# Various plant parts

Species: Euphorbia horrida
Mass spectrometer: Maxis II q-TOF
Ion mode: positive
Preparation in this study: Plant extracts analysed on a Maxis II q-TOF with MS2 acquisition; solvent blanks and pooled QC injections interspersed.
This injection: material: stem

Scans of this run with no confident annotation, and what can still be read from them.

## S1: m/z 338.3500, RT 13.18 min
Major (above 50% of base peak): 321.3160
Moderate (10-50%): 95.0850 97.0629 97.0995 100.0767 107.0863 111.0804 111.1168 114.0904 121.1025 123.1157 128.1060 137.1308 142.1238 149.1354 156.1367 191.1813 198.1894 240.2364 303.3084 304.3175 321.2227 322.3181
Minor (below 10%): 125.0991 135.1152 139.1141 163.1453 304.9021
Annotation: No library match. No confident formula. Fragments with one fitting formula: 121.1025 C9H13+, 111.1168 C8H15+, 97.0995 C7H13+.

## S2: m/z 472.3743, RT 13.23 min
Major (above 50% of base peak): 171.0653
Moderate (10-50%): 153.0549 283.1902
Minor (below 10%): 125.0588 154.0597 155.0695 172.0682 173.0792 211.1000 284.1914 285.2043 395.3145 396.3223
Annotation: Ion formula probably C30H50NO3+. A better scan would help confirm this. Much of the strong signal is not assigned to this ion.

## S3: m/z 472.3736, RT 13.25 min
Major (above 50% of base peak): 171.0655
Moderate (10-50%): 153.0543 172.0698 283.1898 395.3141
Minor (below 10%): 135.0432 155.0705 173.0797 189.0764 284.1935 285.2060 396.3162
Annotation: Ion formula probably C30H50NO3+. A better scan would help confirm this.

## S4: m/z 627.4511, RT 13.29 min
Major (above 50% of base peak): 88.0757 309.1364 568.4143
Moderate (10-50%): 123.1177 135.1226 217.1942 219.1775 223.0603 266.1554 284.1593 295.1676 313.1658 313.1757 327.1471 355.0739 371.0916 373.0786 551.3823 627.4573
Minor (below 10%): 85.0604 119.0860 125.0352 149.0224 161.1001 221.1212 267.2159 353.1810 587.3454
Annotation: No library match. No confident formula. Fragments with one fitting formula: 123.1177 C9H15+, 88.0757 C4H10NO+.

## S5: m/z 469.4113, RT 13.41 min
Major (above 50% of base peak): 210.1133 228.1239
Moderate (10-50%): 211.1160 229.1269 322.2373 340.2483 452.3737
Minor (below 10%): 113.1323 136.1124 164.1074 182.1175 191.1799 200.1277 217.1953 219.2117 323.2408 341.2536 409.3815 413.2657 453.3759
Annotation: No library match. Tentative formulas, best first: C26H53N4O3+, score 0.13. Fragments with one fitting formula: 136.1124 C9H14N+, 113.1323 C8H17+.

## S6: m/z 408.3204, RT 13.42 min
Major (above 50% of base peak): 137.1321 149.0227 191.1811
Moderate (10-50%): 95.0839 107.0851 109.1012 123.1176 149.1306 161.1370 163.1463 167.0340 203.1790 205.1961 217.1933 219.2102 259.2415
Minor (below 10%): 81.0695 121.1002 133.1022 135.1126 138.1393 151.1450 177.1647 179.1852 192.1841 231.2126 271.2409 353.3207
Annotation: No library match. No confident formula. Fragments with one fitting formula: 123.1176 C9H15+.

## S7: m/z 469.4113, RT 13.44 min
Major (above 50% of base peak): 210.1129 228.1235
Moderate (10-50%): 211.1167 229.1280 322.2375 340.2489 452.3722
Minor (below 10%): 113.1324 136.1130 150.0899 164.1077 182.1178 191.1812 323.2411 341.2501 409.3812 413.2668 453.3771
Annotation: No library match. Tentative formulas, best first: C26H53N4O3+, score 0.12. Fragments with one fitting formula: 113.1324 C8H17+.

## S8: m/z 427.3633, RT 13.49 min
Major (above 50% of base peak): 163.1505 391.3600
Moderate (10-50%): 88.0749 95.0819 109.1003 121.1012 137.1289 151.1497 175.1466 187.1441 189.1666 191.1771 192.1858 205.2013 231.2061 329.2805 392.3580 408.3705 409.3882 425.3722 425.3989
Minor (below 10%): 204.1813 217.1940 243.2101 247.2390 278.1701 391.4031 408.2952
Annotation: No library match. No confident formula. Fragments with one fitting formula: 151.1497 C11H19+, 88.0749 C4H10NO+.

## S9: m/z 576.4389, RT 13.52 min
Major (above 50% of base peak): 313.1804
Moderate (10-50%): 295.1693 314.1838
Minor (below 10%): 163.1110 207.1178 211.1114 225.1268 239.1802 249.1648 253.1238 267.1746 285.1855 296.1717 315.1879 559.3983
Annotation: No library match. Tentative formulas, best first: C31H63NO6P+, score 0.38.

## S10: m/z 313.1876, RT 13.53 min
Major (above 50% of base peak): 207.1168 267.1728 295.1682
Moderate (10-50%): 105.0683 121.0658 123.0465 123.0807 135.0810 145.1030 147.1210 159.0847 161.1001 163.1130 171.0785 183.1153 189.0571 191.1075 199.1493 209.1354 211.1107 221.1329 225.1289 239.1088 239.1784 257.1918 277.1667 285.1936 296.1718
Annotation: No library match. No confident formula. Mass differences fit CO to 285.1936, 2 H2O to 277.1667.

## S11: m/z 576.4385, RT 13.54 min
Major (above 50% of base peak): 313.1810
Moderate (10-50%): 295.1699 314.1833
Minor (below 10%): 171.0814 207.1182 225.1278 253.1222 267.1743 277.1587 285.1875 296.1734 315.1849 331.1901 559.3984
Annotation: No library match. Tentative formulas, best first: C31H63NO6P+, score 0.41.

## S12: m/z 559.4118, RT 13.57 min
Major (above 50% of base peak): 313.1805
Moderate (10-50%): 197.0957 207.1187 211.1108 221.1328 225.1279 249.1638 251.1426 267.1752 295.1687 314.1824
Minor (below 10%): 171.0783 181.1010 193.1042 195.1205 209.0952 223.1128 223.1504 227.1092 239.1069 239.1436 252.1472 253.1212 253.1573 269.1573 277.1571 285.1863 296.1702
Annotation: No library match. Tentative formulas, best first: C33H55N2O5+, score 0.18.

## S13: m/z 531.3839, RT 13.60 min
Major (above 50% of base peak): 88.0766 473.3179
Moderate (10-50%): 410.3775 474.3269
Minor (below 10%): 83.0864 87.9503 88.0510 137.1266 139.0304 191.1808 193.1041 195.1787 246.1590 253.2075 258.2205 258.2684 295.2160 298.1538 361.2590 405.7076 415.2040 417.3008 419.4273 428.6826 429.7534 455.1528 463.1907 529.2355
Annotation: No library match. No confident formula. Fragments with one fitting formula: 88.0766 C4H10NO+, 83.0864 C6H11+.

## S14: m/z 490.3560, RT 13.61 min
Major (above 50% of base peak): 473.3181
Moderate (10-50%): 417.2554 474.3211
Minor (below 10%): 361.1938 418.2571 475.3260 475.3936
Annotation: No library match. Tentative formulas, best first: C26H52NO5S+, score 0.18.

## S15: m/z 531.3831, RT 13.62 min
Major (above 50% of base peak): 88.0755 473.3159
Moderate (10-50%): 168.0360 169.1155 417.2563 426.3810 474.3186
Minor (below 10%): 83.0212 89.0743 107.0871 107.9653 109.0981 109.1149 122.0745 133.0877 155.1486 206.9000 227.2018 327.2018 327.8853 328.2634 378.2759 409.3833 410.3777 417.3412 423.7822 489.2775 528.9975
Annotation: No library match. No confident formula. Fragments with one fitting formula: 107.0871 C8H11+, 88.0755 C4H10NO+.

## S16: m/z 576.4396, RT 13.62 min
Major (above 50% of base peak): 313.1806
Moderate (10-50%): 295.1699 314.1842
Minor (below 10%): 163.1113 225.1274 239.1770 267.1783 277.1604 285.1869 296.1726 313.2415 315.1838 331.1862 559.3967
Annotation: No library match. Tentative formulas, best first: C31H63NO6P+, score 0.42.

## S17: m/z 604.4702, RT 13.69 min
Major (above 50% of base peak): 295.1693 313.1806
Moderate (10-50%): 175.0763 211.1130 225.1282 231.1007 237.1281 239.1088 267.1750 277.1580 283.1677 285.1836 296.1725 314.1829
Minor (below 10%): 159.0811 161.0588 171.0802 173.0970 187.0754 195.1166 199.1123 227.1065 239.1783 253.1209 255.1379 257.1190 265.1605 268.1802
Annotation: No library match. Tentative formulas, best first: C33H67NO6P+, score 0.51. If C33H67NO6P+: fragment formulas: 267.1750 C19H23O+, 237.1281 C17H17O+, 225.1282 C16H17O+, 211.1130 C15H15O+, 199.1123 C14H15O+, 175.0763 C11H11O2+.

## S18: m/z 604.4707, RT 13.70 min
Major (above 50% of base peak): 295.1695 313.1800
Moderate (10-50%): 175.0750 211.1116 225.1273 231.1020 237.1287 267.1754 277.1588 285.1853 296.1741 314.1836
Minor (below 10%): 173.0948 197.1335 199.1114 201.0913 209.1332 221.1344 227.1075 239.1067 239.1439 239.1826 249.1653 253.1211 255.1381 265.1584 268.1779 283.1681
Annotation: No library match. Tentative formulas, best first: C40H62NO3+, score 0.32.

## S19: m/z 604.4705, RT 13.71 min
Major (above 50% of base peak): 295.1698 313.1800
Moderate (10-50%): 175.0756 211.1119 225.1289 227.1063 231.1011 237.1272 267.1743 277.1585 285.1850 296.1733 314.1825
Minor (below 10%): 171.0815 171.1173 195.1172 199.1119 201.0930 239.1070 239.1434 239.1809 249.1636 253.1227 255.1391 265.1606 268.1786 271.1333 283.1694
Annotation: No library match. Tentative formulas, best first: C33H67NO6P+, score 0.40.
